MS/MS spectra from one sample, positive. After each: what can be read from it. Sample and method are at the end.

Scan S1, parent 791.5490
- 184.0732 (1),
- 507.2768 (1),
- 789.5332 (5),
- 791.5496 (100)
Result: Composition C40H80NaO13+; not identified further. This ion alone may not settle the call. It comes off at 21.1 min.

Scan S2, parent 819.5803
- 226.9518 (1),
- 507.2790 (1) "C22H44NaO11+",
- 617.3815 (2) "C30H58NaO11+",
- 618.3848 (1),
- 817.5606 (1),
- 819.5801 (100) "C42H84NaO13+ (precursor)"
Result: C42H84NaO13+; most likely C42H84O13 as [M+Na]+. No structure assigned. This ion alone may not settle the call. Estimated probability 0.74. It comes off at 22.4 min.

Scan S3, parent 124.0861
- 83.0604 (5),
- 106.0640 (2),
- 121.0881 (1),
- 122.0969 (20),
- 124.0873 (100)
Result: Composition C6H10N3+; not identified further. This scan alone may not settle the call. It comes off at 20.4 min.

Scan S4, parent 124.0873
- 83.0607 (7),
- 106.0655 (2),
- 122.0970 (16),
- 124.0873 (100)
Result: Tentative composition C6H10N3+. It comes off at 20.1 min.

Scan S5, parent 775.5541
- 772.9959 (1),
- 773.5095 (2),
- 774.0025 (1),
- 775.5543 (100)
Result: Tentative composition C40H80NaO12+. This ion alone may not settle the call. It comes off at 22.3 min.

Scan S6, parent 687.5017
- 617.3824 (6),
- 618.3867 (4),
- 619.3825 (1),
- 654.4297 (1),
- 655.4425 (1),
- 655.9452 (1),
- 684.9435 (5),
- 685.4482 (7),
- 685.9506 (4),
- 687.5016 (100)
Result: Reads as inorganic or metal-containing ion. Estimated probability 0.80. It comes off at 22.3 min.

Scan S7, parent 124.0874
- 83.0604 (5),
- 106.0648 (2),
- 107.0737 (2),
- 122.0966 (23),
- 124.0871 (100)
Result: Tentative composition C6H10N3+. It comes off at 20.2 min.

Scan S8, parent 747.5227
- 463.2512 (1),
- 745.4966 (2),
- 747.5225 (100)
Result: Composition C38H76NaO12+; not identified further. This ion alone may not settle the call. It comes off at 21.1 min.

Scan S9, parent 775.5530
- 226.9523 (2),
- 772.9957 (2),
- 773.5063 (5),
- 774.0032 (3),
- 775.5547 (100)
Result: Tentative composition C40H80NaO12+. This ion alone may not settle the call. It comes off at 22.3 min.

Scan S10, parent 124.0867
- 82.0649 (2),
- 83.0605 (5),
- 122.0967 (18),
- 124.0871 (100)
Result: C6H10N3+; most likely C6H9N3 as [M+H]+. No structure assigned. It comes off at 20.2 min.

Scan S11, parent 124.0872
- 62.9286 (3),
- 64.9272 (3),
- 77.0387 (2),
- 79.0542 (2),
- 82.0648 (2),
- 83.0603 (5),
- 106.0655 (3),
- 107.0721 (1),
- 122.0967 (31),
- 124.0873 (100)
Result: Tentative composition C6H10N3+. It comes off at 22.2 min.

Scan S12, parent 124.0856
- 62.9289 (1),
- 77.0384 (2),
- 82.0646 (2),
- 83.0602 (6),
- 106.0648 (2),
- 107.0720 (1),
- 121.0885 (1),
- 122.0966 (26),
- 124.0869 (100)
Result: Tentative composition C6H10N3+. This scan alone may not settle the call. It comes off at 21.4 min.

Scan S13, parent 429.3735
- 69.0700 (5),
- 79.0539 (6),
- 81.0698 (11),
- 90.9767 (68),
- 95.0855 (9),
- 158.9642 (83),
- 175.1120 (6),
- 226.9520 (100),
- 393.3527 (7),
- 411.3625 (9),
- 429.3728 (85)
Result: Tentative composition C29H49O2+. Much of the strong signal is not assigned to this ion. It comes off at 21.9 min.

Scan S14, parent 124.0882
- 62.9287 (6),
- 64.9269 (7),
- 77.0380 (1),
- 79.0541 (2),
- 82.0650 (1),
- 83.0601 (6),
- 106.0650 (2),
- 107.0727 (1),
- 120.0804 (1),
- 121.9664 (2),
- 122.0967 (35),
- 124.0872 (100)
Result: Tentative composition C6H10N3+. It comes off at 22.9 min.

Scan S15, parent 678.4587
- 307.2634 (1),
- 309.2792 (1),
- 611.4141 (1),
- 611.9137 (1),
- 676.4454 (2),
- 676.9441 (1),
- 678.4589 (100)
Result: Tentative composition C39H60N5O5+. This scan alone may not settle the call. It comes off at 23.3 min.

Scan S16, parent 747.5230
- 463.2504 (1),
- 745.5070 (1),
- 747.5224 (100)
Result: Composition C38H76NaO12+; not identified further. This ion alone may not settle the call. It comes off at 21.1 min.

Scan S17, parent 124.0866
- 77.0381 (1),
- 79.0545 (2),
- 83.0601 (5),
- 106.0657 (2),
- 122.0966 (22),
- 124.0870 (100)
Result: C6H10N3+; most likely C6H9N3 as [M+H]+. No structure assigned. It comes off at 20.8 min.

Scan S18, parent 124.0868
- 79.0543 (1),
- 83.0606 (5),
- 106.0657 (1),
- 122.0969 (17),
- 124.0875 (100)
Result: Tentative composition C6H10N3+. This scan alone may not settle the call. It comes off at 20.1 min.

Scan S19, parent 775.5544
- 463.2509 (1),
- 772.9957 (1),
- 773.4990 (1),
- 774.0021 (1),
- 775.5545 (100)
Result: Tentative composition C40H80NaO12+. This ion alone may not settle the call. It comes off at 22.4 min.

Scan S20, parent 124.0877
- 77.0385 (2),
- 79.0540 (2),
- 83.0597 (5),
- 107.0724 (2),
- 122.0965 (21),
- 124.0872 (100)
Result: Tentative composition C6H10N3+. It comes off at 20.4 min.

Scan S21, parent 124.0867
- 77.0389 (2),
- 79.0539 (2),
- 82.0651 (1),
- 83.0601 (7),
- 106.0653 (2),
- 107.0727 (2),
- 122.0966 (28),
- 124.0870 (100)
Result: Tentative composition C6H10N3+. This scan alone may not settle the call. It comes off at 21.4 min.

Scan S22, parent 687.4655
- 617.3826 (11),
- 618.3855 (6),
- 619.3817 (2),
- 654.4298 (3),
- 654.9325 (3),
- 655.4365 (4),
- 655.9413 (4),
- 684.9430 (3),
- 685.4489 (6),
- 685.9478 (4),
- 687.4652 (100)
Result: Mass differences fit CH4O to 655.4365. Candidate ion formulas, none certain: C44H63O6+ 0.08. It comes off at 22.5 min.

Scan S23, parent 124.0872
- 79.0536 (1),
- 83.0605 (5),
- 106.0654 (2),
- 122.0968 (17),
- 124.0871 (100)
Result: Tentative composition C6H10N3+. It comes off at 20.6 min.

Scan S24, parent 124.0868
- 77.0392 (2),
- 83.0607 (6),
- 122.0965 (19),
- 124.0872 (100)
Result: Tentative composition C6H10N3+. It comes off at 20.5 min.

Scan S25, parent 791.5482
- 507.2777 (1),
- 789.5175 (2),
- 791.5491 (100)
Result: Composition C40H80NaO13+; not identified further. This ion alone may not settle the call. It comes off at 21.2 min.

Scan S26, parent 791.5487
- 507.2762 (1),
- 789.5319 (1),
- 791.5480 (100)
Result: Composition C40H80NaO13+; not identified further. This ion alone may not settle the call. It comes off at 21.1 min.

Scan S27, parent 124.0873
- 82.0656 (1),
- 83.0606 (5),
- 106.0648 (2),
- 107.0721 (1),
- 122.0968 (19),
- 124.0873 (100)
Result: Tentative composition C6H10N3+. It comes off at 20.6 min.

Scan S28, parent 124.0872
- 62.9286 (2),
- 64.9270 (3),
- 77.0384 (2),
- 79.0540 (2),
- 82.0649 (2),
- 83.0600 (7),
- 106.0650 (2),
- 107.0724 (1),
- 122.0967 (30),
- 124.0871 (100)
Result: Tentative composition C6H10N3+. It comes off at 22.2 min.

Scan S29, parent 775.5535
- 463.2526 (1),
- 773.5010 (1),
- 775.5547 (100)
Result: Tentative composition C40H80NaO12+. This ion alone may not settle the call. It comes off at 22.4 min.

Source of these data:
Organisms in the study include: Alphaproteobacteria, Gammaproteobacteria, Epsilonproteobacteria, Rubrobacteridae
MS platform: maXis
Study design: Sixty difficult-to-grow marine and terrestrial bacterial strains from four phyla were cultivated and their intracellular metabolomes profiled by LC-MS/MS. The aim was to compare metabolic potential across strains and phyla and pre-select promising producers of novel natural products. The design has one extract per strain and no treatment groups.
Run details: material: bacterial cells; method: C18 reversed phase, positive ESI, maXis QToF; extract: acetone extract of biomass
Data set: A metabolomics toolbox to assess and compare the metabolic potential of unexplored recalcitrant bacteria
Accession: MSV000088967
